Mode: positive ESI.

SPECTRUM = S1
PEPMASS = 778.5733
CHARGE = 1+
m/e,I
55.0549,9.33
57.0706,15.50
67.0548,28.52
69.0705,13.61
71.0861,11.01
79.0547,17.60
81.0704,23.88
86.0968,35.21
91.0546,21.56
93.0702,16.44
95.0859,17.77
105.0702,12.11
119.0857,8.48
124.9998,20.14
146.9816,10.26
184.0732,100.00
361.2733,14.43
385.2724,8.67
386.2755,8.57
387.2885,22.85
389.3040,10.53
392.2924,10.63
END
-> Tentative composition C45H81NO7P+. Confidence 0.87. tR 254 s.
Assigned peaks: 55.0549 C4H7+; 57.0706 C4H9+; 67.0548 C5H7+; 69.0705 C5H9+; 71.0861 C5H11+; 79.0547 C6H7+; 81.0704 C6H9+; 86.0968 C5H12N+; 91.0546 C7H7+; 93.0702 C7H9+; 95.0859 C7H11+; 105.0702 C8H9+; 119.0857 C9H11+; 124.9998 C2H6O4P+; 184.0732 C5H15NO4P+; 361.2733 C23H37O3+; 387.2885 C25H39O3+; 389.3040 C25H41O3+; 392.2924 C20H43NO4P+

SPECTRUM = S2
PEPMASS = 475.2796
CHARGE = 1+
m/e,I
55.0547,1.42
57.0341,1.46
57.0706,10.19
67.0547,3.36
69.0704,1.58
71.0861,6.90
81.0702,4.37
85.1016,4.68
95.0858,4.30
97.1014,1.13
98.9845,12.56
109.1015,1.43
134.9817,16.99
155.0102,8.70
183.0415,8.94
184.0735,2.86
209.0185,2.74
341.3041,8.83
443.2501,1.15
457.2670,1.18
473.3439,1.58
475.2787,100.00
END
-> [M+Na]+ of C22H45O7P; probably CCCCCCCCCCCCCCCCCC(=O)OCC(O)COP(=O)(O)OC or a near isomer. Confidence 0.75. tR 226 s.
Assigned peaks: 55.0547 C4H7+; 57.0341 C3H5O+; 57.0706 C4H9+; 67.0547 C5H7+; 69.0704 C5H9+; 71.0861 C5H11+; 81.0702 C6H9+; 85.1016 C6H13+; 95.0858 C7H11+; 97.1014 C7H13+; 109.1015 C8H13+; 134.9817 CH5NaO4P+; 184.0735 C9H12O4+•; 209.0185 C4H11NaO6P+; 341.3041 C21H41O3+ loss of CH4NaO4P; 475.2787 C22H45NaO7P+ precursor
Candidates for C22H45O7P [M+Na]+, with the chance of each: 75% CCCCCCCCCCCCCCCCCC(=O)OCC(O)COP(=O)(O)OC; 25% not listed

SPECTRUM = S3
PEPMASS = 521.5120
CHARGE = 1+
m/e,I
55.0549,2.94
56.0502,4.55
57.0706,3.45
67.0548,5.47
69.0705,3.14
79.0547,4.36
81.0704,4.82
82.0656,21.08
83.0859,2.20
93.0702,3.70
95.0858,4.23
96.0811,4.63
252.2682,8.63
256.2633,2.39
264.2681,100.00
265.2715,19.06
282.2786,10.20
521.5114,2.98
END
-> Likely the lipid Cer 34:1;O2 (C34H67NO3, [M+H-H2O]+). The selected precursor is its M+1 isotope peak. Confidence 0.82. tR 263 s.

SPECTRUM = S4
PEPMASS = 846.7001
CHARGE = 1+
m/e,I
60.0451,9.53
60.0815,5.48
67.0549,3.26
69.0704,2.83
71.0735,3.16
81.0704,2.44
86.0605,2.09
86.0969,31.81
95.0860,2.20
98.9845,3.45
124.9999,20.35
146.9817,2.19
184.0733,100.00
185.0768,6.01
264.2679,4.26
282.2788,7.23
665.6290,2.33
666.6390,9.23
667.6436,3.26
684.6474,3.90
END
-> Ion C48H97NO8P+, likely [M+H]+ of C48H96NO8P; structure open. This scan alone may not settle the call. Confidence 0.93. tR 266 s.
Assigned peaks: 60.0451 C2H6NO+; 60.0815 C3H10N+; 86.0969 C5H12N+; 124.9999 C2H6O4P+; 184.0733 C5H15NO4P+; 264.2679 C18H34N+; 282.2788 C18H36NO+; 666.6390 C42H84NO4+ loss of C6H13O4P

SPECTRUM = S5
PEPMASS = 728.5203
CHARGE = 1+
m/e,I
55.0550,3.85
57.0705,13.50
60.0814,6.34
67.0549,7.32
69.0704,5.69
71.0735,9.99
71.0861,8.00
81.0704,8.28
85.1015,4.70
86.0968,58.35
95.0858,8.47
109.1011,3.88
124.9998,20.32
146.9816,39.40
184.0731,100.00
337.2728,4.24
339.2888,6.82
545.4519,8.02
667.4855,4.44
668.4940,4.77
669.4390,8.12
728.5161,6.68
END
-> Tentative composition C38H76NNaO8P+. Likely class: Glycerophospholipids. Confidence 0.87. tR 232 s.
Assigned peaks: 57.0705 C4H9+; 60.0814 C3H10N+; 67.0549 C5H7+; 69.0704 C5H9+; 71.0861 C5H11+; 81.0704 C6H9+; 85.1015 C6H13+; 86.0968 C5H12N+; 95.0858 C7H11+; 146.9816 C2H5NaO4P+; 728.5161 C38H76NNaO8P+ precursor

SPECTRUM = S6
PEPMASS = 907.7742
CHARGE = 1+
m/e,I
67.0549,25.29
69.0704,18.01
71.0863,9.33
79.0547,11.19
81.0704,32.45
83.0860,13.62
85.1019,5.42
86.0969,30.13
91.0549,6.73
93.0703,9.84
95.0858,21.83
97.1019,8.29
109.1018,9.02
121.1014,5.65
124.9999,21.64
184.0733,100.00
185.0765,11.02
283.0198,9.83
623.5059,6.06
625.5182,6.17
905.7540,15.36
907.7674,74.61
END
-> Low-mass fragments fit 121.1014 C9H13+, 109.1018 C8H13+, 97.1019 C7H13+, 95.0858 C7H11+, 93.0703 C7H9+, 91.0549 C7H7+, 86.0969 C5H12N+, 85.1019 C6H13+, 83.0860 C6H11+, 81.0704 C6H9+, 79.0547 C6H7+, 71.0863 C5H11+, 69.0704 C5H9+, 67.0549 C5H7+. No formula scored well. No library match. tR 289 s.

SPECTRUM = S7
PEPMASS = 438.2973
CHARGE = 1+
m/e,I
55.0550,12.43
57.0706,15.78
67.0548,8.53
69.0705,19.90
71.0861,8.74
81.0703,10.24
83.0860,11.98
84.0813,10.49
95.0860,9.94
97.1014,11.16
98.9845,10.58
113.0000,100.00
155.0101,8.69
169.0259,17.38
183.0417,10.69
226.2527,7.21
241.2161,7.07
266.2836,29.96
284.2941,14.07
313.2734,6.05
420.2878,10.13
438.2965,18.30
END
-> Ion formula C21H45NO6P+; adduct and structure open. This scan alone may not settle the call. Confidence 0.93. tR 226 s.
Assigned peaks: 55.0550 C4H7+; 57.0706 C4H9+; 67.0548 C5H7+; 69.0705 C5H9+; 71.0861 C5H11+; 81.0703 C6H9+; 83.0860 C6H11+; 84.0813 C5H10N+; 95.0860 C7H11+; 97.1014 C7H13+; 98.9845 H4O4P+; 113.0000 CH6O4P+; 155.0101 C3H8O5P+; 169.0259 C4H10O5P+; 183.0417 C5H12O5P+; 226.2527 C15H32N+; 241.2161 C15H29O2+ loss of C6H16NO4P; 266.2836 C18H36N+ loss of C3H9O6P; 284.2941 C18H38NO+ loss of C3H7O5P; 313.2734 C19H37O3+ loss of C2H8NO3P; 420.2878 C21H43NO5P+ loss of H2O; 438.2965 C21H45NO6P+ precursor

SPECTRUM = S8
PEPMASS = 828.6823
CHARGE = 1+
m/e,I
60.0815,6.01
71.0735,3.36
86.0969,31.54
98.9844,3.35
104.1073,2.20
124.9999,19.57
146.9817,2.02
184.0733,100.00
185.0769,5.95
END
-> Ion C48H95NO7P+, likely [M+H]+ of C48H94NO7P; structure open. Confidence 0.79. tR 251 s.
Assigned peaks: 60.0815 C3H10N+; 86.0969 C5H12N+; 124.9999 C2H6O4P+; 184.0733 C5H15NO4P+

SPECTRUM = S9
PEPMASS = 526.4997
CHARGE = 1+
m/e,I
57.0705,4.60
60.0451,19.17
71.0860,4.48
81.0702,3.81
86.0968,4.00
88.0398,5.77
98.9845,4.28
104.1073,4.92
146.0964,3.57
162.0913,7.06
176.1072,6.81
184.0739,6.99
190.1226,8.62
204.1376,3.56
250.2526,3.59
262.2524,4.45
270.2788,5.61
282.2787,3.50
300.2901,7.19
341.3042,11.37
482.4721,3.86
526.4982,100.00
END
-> Low-mass fragments fit 146.0964 C10H12N+, 104.1073 C5H14NO+, 88.0398 C3H6NO2+, 86.0968 C5H12N+, 81.0702 C6H9+, 71.0860 C5H11+, 60.0451 C2H6NO+, 57.0705 C4H9+. No formula scored well. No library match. tR 258 s.

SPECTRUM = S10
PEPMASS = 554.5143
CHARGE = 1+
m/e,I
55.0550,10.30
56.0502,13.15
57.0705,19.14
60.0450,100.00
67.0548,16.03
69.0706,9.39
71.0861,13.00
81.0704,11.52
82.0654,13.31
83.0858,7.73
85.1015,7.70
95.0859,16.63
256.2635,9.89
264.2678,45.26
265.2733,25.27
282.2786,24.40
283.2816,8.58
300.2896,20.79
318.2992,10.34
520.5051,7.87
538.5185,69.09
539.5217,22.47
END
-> Ion C34H68NO4+, likely [M+H]+ of C34H67NO4; structure open. Confidence 0.88. tR 239 s.
Assigned peaks: 55.0550 C4H7+; 56.0502 C3H6N+; 57.0705 C4H9+; 60.0450 C2H6NO+; 67.0548 C5H7+; 69.0706 C5H9+; 71.0861 C5H11+; 81.0704 C6H9+; 82.0654 C5H8N+; 83.0858 C6H11+; 85.1015 C6H13+; 95.0859 C7H11+; 256.2635 C16H34NO+; 264.2678 C18H34N+; 282.2786 C18H36NO+; 300.2896 C18H38NO2+; 318.2992 C18H40NO3+

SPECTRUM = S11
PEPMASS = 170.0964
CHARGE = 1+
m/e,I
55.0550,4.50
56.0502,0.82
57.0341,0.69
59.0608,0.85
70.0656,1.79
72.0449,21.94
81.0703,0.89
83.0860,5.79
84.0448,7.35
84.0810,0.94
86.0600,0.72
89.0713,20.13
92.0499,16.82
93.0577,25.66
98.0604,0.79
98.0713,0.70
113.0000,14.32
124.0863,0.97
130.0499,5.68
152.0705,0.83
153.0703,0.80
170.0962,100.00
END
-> Ion formula C12H12N+; adduct and structure open. tR 229 s.

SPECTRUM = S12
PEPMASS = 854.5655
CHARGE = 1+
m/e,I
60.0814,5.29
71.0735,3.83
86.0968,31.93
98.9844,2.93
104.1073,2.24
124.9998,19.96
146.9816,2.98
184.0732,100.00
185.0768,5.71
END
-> Tentative composition C48H82NNaO8P+. Likely class: Glycerophospholipids. This ion alone may not settle the call. Confidence 0.88. tR 233 s.
Assigned peaks: 60.0814 C3H10N+; 86.0968 C5H12N+

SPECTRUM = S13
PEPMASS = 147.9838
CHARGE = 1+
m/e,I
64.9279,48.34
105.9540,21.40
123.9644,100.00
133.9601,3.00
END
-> Reads as inorganic or metal-containing ion. Confidence 0.80. tR 244 s.

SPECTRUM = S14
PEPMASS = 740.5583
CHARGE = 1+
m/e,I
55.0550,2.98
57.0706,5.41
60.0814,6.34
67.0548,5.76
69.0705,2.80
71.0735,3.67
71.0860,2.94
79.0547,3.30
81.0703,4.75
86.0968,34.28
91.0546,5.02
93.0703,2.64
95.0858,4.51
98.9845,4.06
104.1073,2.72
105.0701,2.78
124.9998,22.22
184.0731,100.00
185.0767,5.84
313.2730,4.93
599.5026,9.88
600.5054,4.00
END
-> Likely the lipid PC O-34:4 (C42H78NO7P, [M+H]+). Confidence 0.86. tR 229 s.
Assigned peaks: 57.0706 C4H9+; 60.0814 C3H10N+; 67.0548 C5H7+; 81.0703 C6H9+; 86.0968 C5H12N+; 91.0546 C7H7+; 95.0858 C7H11+; 98.9845 H4O4P+; 124.9998 C2H6O4P+; 184.0731 C5H15NO4P+; 313.2730 C19H37O3+; 599.5026 C39H67O4+ loss of C3H12NO3P

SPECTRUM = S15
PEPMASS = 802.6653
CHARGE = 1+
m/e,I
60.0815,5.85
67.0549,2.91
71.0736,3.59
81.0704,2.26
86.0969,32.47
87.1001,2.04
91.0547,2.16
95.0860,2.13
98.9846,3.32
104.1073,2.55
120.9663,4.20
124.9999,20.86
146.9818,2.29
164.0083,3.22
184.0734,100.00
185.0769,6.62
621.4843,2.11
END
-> Low-mass fragments fit 86.0969 C5H12N+, 60.0815 C3H10N+. No formula scored well. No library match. tR 287 s.

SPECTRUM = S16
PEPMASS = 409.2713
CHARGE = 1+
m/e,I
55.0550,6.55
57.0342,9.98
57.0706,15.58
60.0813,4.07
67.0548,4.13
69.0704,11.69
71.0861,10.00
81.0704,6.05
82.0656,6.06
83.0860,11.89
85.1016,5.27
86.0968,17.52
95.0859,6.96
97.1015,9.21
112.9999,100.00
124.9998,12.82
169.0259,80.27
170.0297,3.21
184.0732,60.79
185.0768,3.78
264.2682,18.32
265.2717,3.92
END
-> Low-mass fragments fit 97.1015 C7H13+, 95.0859 C7H11+, 86.0968 C5H12N+, 85.1016 C6H13+, 83.0860 C6H11+, 82.0656 C5H8N+, 81.0704 C6H9+, 71.0861 C5H11+, 69.0704 C5H9+, 57.0706 C4H9+, 57.0342 C3H5O+, 55.0550 C4H7+. No formula scored well. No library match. tR 226 s.

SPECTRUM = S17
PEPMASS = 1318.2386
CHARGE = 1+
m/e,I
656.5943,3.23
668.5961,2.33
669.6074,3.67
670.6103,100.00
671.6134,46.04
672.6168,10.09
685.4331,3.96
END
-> Tentative composition C84H162N2NaO6+. This ion alone may not settle the call. Some main peaks are unassigned, so the spectrum may be mixed. tR 306 s.

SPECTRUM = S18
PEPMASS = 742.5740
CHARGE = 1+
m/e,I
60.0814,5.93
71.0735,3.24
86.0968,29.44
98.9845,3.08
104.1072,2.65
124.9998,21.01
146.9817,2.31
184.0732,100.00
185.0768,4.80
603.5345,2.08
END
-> Likely the lipid PC O-34:3 (C42H80NO7P, [M+H]+). Confidence 0.88. tR 240 s.
Assigned peaks: 60.0814 C3H10N+; 86.0968 C5H12N+; 124.9998 C2H6O4P+; 184.0732 C5H15NO4P+

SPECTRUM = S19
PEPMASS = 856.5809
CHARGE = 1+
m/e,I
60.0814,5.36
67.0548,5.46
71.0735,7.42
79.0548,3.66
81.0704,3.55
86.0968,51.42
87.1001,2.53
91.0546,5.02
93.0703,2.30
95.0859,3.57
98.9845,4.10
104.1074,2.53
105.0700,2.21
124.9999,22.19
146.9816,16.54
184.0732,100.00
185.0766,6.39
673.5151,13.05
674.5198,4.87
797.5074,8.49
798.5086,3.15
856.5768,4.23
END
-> Tentative composition C48H84NNaO8P+. This ion alone may not settle the call. Confidence 0.88. tR 244 s.
Assigned peaks: 60.0814 C3H10N+; 67.0548 C5H7+; 86.0968 C5H12N+; 91.0546 C7H7+; 146.9816 C2H5NaO4P+; 797.5074 C45H75NaO8P+ loss of C3H9N; 856.5768 C48H84NNaO8P+ precursor

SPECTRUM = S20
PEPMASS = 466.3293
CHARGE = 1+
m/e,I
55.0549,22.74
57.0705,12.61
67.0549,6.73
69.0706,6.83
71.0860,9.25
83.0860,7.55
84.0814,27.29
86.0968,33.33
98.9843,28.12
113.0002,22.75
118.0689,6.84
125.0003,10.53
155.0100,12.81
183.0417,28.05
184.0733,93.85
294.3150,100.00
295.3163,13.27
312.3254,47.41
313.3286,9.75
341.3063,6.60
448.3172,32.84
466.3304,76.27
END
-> Likely the lipid LPE O-18:1 (C23H48NO6P, [M+H]+). Confidence 0.80. tR 262 s.
Assigned peaks: 55.0549 C4H7+; 57.0705 C4H9+; 67.0549 C5H7+; 69.0706 C5H9+; 71.0860 C5H11+; 83.0860 C6H11+; 84.0814 C5H10N+; 86.0968 C5H12N+; 98.9843 H4O4P+; 113.0002 CH6O4P+; 125.0003 C2H6O4P+; 155.0100 C3H8O5P+; 183.0417 C5H12O5P+; 184.0733 C5H15NO4P+; 294.3150 C20H40N+ loss of C3H9O6P; 312.3254 C20H42NO+ loss of C3H7O5P; 341.3063 C21H41O3+ loss of C2H8NO3P; 448.3172 C23H47NO5P+ loss of H2O; 466.3304 C23H49NO6P+ precursor

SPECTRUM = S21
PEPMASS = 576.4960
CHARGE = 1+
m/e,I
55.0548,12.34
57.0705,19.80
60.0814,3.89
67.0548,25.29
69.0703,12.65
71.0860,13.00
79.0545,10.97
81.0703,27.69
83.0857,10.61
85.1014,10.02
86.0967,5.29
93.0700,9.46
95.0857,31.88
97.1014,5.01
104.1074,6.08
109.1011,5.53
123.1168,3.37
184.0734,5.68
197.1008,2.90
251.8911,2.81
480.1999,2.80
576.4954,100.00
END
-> Tentative composition C34H67NNaO4+. Confidence 0.60. tR 236 s.
Assigned peaks: 55.0548 C4H7+; 57.0705 C4H9+; 60.0814 C3H10N+; 67.0548 C5H7+; 69.0703 C5H9+; 71.0860 C5H11+; 79.0545 C6H7+; 81.0703 C6H9+; 83.0857 C6H11+; 85.1014 C6H13+; 86.0967 C5H12N+; 93.0700 C7H9+; 95.0857 C7H11+; 97.1014 C7H13+; 104.1074 C5H14NO+; 109.1011 C8H13+; 123.1168 C9H15+; 576.4954 C34H67NNaO4+ precursor

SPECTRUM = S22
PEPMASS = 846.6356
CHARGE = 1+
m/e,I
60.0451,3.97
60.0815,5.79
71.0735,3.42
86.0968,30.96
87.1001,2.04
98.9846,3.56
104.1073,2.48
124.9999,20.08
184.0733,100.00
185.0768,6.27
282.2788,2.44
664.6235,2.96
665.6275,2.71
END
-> Tentative composition C48H90NNaO7P+. Likely class: Glycerophospholipids. This ion alone may not settle the call. Confidence 0.89. tR 257 s.
Assigned peaks: 60.0815 C3H10N+; 86.0968 C5H12N+

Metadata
Sample origin: Mus musculus
Acquired on: Q Exactive Plus
Sample metadata: health: acute Chagas disease (T. cruzi infected); material: large intestine tissue; time: 10 days of treatment; treatment: benznidazole; intestine segment position: B
Data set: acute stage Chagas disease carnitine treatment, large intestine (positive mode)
